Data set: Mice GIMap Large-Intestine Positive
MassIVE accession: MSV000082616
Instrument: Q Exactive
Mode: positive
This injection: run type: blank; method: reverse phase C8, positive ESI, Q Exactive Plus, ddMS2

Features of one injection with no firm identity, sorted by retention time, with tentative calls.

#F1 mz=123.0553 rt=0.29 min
53.0390; 21 = C4H5+ | 67.0544; 26 = C5H7+ | 78.0340; 12 = C5H4N+ | 79.0544; 8 | 80.0495; 231 = C5H6N+ | 81.0699; 33 | 90.9033; 8 | 95.0492; 202 | 95.0855; 15 | 96.0444; 78 = C5H6NO+ | 99.0032; 11 | 105.0446; 8 | 106.0286; 16 = C6H4NO+ | 123.0553; 1000 = precursor
ID: Tentatively Nicotinamide, NC(=O)c1cccnc1 or a related isomer (C6H6N2O, [M+H]+). Likely class: Pyridines and derivatives.
Ranked candidates for C6H6N2O [M+H]+: Nicotinamide, NC(=O)c1cccnc1 (0.41); not listed (0.59)

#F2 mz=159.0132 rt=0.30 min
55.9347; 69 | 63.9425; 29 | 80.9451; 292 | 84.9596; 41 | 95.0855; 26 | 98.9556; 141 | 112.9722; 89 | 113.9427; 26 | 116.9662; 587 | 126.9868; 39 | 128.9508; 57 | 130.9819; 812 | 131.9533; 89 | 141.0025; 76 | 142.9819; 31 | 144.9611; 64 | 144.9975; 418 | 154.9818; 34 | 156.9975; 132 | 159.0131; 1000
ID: Reads as inorganic or metal-containing ion.

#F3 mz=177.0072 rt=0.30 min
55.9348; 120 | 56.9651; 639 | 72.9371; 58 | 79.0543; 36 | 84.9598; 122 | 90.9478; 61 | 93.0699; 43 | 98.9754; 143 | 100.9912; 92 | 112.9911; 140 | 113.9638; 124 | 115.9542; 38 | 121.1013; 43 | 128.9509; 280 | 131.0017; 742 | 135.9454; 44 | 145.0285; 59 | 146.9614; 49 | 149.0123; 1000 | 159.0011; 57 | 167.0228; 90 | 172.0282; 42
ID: Reads as inorganic or metal-containing ion.

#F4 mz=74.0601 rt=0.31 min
56.0498; 684 = C3H6N+ | 57.0338; 264 = C3H5O+ | 57.0702; 42 | 74.0601; 1000 = precursor
ID: Tentatively Aminoacetone, CC(=O)CN (C3H7NO, [M+H]+).
Ranked candidates for C3H7NO [M+H]+: Aminoacetone, CC(=O)CN (0.52); not listed (0.48)

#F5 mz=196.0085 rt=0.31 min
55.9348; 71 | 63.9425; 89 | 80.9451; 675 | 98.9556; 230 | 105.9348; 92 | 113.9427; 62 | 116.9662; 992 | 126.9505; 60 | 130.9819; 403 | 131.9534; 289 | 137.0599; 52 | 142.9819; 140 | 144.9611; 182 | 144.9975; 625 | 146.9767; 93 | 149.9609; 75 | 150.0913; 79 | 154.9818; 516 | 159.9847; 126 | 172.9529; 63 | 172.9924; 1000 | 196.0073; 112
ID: Reads as inorganic or metal-containing ion.

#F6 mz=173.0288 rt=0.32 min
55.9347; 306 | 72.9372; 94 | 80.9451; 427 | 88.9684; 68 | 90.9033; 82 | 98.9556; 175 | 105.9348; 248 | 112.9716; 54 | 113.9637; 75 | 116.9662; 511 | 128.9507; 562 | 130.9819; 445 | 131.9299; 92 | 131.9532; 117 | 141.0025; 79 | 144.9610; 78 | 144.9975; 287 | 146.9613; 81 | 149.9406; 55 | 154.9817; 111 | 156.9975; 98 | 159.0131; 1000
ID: Reads as inorganic or metal-containing ion.

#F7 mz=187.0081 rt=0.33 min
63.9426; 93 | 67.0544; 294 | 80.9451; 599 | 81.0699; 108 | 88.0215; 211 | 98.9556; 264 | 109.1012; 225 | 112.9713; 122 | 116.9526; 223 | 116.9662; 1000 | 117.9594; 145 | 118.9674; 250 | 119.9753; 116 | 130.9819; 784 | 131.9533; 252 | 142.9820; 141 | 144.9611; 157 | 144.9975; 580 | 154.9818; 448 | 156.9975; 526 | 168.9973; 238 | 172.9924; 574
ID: Reads as inorganic or metal-containing ion. This scan alone may not settle the call.

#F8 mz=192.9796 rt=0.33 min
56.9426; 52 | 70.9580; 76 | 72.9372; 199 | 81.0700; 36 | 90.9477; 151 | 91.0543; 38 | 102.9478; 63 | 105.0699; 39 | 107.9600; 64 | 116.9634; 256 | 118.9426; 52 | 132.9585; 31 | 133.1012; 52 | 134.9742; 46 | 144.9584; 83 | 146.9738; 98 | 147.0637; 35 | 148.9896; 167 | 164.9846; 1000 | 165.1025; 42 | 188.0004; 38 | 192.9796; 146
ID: Reads as iron adduct ion (FeC4H9O5+).

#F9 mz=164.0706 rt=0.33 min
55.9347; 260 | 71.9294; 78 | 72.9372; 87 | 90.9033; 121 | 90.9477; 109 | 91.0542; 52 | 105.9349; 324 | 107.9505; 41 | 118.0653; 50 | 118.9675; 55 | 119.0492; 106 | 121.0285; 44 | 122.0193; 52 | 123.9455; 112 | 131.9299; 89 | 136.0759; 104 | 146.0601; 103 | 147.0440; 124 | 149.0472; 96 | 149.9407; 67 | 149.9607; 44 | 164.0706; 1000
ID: Ion C9H10NO2+, likely [M+H]+ of C9H9NO2; structure open.

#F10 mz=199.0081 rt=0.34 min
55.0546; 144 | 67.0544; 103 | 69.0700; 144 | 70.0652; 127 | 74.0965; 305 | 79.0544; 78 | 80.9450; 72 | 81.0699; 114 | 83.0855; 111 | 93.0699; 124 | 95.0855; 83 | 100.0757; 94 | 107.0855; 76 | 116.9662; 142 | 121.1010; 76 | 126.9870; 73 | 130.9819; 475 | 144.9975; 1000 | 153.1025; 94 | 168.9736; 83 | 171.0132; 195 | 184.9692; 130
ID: Neutral losses: CO to 171.0132. Small ions: 79.0544 C6H7+. No confident formula. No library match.

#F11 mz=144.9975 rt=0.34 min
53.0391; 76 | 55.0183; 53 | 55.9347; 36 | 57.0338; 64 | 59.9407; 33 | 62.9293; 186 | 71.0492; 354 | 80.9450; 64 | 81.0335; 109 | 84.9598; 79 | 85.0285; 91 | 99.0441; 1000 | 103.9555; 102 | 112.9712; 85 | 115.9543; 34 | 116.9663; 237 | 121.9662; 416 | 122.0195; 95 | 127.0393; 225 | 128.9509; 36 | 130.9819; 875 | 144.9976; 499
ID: Reads as inorganic or metal-containing ion. This scan alone may not settle the call.

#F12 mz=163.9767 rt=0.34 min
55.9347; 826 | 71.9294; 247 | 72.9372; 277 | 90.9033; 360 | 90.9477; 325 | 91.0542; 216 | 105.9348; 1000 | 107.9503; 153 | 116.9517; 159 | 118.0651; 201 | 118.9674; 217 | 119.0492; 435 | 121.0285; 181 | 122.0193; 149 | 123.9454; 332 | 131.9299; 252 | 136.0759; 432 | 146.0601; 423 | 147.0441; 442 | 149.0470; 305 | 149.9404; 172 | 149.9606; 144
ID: Reads as inorganic or metal-containing ion.

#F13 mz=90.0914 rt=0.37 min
56.9651; 401 | 70.0127; 36 | 70.0653; 80 | 72.0809; 1000 = C4H10N+ | 79.0179; 54 | 90.0914; 514 = precursor
ID: Tentatively Dimethylethanolamine, CN(C)CCO or a related isomer (C4H11NO, [M+H]+). Likely class: Organonitrogen compounds.
Ranked candidates for C4H11NO [M+H]+: Dimethylethanolamine, CN(C)CCO (0.49); not listed (0.51)

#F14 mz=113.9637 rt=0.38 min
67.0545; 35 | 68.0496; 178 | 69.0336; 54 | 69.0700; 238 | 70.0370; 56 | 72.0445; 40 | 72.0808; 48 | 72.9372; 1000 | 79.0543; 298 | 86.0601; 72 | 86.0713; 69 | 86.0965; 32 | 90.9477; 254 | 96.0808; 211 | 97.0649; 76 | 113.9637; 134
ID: Reads as iron adduct ion (FeC2H4NO+).

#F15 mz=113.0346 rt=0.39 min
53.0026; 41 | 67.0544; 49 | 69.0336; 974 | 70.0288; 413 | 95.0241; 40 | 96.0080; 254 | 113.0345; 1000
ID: The ion is C4H5N2O2+.

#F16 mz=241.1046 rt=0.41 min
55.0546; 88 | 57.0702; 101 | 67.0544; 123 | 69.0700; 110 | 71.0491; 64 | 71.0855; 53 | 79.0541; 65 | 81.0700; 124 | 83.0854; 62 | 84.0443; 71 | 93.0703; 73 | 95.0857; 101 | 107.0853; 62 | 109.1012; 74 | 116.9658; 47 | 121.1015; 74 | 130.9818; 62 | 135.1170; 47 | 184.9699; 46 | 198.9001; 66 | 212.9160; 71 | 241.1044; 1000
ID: Small ions: 109.1012 C8H13+, 95.0857 C7H11+, 84.0443 C4H6NO+, 83.0854 C6H11+, 81.0700 C6H9+, 79.0541 C6H7+, 71.0855 C5H11+, 71.0491 C4H7O+, 69.0700 C5H9+, 67.0544 C5H7+, 57.0702 C4H9+, 55.0546 C4H7+. Possible markers: 84.0443 (glutamate or glutamine fragment). No confident formula. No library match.

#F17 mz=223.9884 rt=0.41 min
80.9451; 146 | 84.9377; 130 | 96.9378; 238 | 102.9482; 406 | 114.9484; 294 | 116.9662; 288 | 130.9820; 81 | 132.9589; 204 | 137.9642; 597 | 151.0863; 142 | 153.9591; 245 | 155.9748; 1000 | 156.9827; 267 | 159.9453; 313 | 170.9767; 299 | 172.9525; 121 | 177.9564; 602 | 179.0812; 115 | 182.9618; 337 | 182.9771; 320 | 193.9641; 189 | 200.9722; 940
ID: Reads as inorganic or metal-containing ion.

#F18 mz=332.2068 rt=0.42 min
57.0702; 100 = C4H9+ | 58.0733; 81 | 58.9430; 58 | 66.9674; 66 | 85.1011; 75 = C6H13+ | 96.0887; 54 | 113.0597; 1000 = C6H9O2+ | 117.8828; 63 | 121.1612; 60 | 202.9117; 81 | 272.0728; 83 | 314.0845; 614 | 314.2777; 110 | 328.0583; 71
ID: Best ion formula, uncertain: C16H30NO6+. This scan alone may not settle the call.

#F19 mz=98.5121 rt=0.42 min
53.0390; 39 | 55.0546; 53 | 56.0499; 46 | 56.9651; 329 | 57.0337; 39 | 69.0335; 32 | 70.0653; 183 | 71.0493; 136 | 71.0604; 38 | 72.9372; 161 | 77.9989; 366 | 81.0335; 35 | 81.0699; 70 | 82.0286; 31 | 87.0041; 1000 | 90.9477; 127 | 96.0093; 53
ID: No confident formula. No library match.

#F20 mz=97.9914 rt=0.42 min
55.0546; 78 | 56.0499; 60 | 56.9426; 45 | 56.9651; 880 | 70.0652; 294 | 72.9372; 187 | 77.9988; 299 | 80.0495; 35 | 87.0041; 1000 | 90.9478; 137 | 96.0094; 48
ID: Reads as magnesium adduct ion (MgC2H4NS+).

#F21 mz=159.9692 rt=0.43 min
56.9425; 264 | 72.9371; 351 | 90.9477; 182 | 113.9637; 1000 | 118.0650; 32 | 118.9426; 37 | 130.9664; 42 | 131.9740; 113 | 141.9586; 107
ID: Reads as inorganic or metal-containing ion.

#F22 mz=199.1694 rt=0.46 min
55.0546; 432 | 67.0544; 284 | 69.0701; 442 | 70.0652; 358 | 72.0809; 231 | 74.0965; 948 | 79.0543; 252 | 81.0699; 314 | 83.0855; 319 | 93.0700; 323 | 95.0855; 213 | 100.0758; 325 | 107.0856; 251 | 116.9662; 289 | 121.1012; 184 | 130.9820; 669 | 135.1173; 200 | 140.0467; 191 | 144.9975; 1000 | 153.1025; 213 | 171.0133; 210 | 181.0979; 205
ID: Small ions: 95.0855 C7H11+, 83.0855 C6H11+, 81.0699 C6H9+, 69.0701 C5H9+, 67.0544 C5H7+, 55.0546 C4H7+. No confident formula. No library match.
